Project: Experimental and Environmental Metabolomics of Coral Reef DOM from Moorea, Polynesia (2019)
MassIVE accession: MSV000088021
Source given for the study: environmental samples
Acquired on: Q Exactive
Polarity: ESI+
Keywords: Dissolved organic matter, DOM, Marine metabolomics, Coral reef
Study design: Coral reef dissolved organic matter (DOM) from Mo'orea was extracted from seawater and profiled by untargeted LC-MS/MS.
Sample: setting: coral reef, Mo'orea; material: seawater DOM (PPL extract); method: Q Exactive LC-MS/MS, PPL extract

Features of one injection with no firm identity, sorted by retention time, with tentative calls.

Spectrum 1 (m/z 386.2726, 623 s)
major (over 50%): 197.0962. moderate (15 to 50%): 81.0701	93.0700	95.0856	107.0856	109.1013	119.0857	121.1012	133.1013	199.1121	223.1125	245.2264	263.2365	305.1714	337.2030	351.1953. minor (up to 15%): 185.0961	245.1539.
Best ion formula, uncertain: C21H40NO3S+.
Peak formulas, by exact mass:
- 81.0701 C6H9+
- 93.0700 C7H9+
- 95.0856 C7H11+
- 107.0856 C8H11+
- 109.1013 C8H13+
- 119.0857 C9H11+
- 121.1012 C9H13+
- 133.1013 C10H13+
- 185.0961 C13H13O+
- 199.1121 C14H15O+ (C7H25NO2S lost)
- 245.2264 C18H29+ (C3H11NO3S lost)
- 263.2365 C18H31O+ (C3H9NO2S lost)

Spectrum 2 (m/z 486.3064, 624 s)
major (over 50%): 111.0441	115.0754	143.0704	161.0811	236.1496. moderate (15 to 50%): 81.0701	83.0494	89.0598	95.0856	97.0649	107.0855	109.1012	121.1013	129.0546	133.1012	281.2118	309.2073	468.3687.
Best ion formula, uncertain: C25H44NO8+.
Peak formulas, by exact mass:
- 81.0701 C6H9+
- 83.0494 C5H7O+
- 89.0598 C4H9O2+
- 95.0856 C7H11+
- 97.0649 C6H9O+
- 107.0855 C8H11+
- 109.1012 C8H13+
- 111.0441 C6H7O2+
- 115.0754 C6H11O2+
- 121.1013 C9H13+
- 129.0546 C6H9O3+
- 133.1012 C10H13+
- 143.0704 C7H11O3+
- 161.0811 C7H13O4+
- 236.1496 C10H22NO5+
- 281.2118 C17H29O3+

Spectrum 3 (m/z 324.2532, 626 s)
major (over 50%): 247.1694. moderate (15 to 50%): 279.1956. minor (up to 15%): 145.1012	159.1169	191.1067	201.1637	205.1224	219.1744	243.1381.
C19H34NO3+; most likely C19H30O3 as [M+NH4]+. No structure assigned.
Peak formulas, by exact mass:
- 145.1012 C11H13+ (C8H21NO3 lost)
- 159.1169 C12H15+ (C7H19NO3 lost)
- 247.1694 C16H23O2+ (C3H11NO lost)
- 279.1956 C17H27O3+ (C2H7N lost)

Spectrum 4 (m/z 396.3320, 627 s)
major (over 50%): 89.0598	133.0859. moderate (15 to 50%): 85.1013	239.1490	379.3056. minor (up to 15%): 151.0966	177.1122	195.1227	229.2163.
[M+NH4]+ of C20H42O6; a weak lead is 2-[2-[2-[2-(2-decoxyethoxy)ethoxy]ethoxy]ethoxy]ethanol, CCCCCCCCCCOCCOCCOCCOCCOCCO or something close to it.
Peak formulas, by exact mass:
- 85.1013 C6H13+
- 89.0598 C4H9O2+
- 133.0859 C6H13O3+
- 151.0966 C6H15O4+
- 177.1122 C8H17O4+
- 239.1490 C10H23O6+ (C10H23N lost)
- 379.3056 C20H43O6+ (NH3 lost)
Structure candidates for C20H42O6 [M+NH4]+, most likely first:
- 2-[2-[2-[2-(2-decoxyethoxy)ethoxy]ethoxy]ethoxy]ethanol, CCCCCCCCCCOCCOCCOCCOCCOCCO, p=0.51
- CCCCC(C)CCCCOCCOCCOCCOCCOCCO, p=0.06
- CCCCCCC(C)CCOCCOCCOCCOCCOCCO, p=0.05
- CC(C)CCCCCCCOCCOCCOCCOCCOCCO, p=0.04
- CCCCCC(C)CCCOCCOCCOCCOCCOCCO, p=0.04
- none of these, p=0.30

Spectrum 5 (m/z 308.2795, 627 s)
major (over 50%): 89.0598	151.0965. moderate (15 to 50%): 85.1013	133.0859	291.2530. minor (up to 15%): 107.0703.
[M+NH4]+ of C16H34O4; a weak lead is 2-[2-(2-decoxyethoxy)ethoxy]ethanol, CCCCCCCCCCOCCOCCOCCO or something close to it. Class: Organooxygen compounds.
Peak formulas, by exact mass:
- 85.1013 C6H13+
- 107.0703 C4H11O3+
- 151.0965 C6H15O4+ (C10H23N lost)
- 291.2530 C16H35O4+ (NH3 lost)
Structure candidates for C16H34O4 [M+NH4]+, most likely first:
- 2-[2-(2-decoxyethoxy)ethoxy]ethanol, CCCCCCCCCCOCCOCCOCCO, p=0.56
- 2-[2-[2-(8-methylnonoxy)ethoxy]ethoxy]ethanol, CC(C)CCCCCCCOCCOCCOCCO, p=0.11
- none of these, p=0.33

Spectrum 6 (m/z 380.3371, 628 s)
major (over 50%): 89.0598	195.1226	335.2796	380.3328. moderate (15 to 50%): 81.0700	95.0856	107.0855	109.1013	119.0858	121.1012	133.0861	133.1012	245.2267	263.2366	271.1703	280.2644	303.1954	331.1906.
Precursor loses C2H7N to 335.2796. Low-mass fragments fit 133.1012 C10H13+, 133.0861 C6H13O3+, 121.1012 C9H13+, 119.0858 C9H11+, 109.1013 C8H13+, 107.0855 C8H11+, 95.0856 C7H11+, 89.0598 C4H9O2+, 81.0700 C6H9+.

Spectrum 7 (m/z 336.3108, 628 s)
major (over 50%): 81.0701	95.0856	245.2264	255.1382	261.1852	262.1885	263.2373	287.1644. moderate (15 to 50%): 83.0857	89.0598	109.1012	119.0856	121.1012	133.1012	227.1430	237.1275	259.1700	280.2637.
Composition C18H42NO4+; not identified further. This scan alone may not settle the call.

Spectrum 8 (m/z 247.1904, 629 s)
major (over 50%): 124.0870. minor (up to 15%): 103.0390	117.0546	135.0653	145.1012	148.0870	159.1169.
Best ion formula, uncertain: C13H27O4+. Another ion of the same compound would help confirm this.
